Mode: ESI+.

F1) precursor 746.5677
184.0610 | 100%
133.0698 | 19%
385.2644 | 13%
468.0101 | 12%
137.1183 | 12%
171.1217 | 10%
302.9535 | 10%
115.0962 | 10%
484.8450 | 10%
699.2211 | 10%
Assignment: Likely formula C41H80NO8P ([M+H]+, ion C41H81NO8P+). Class: Glycerophospholipids. Retention time: 7.7 min.

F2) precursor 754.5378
184.0610 | 100%
146.9707 | 25%
86.0779 | 18%
361.2748 | 16% (C23H37O3+)
339.2822 | 13%
363.2878 | 13% (C23H39O3+)
613.5467 | 12%
571.4803 | 12%
147.9760 | 10%
263.2665 | 10%
Assignment: Best ion formula, uncertain: C42H77NO8P+. Retention time: 8.8 min.

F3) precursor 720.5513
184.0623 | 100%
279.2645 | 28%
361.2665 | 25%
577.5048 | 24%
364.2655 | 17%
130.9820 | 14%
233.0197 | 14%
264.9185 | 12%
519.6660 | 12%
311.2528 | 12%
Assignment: Ion formula C39H79NO8P+; adduct and structure open. This scan alone may not settle the call. Much of the strong signal is not assigned to this ion. Retention time: 10.0 min.

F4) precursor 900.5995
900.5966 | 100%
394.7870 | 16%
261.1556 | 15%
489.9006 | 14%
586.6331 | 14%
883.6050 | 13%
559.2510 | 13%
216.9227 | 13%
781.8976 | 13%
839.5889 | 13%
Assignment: Ion formula C46H87NNaO14+; adduct and structure open. Another ion of the same compound would help confirm this. Much of the strong signal is not assigned to this ion. Retention time: 10.1 min.

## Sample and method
Source: Homo sapiens
Instrument: maXis
Sample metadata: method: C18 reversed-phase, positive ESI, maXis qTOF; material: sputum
Project: Cross Sectional CF Sputum Samples
Accession: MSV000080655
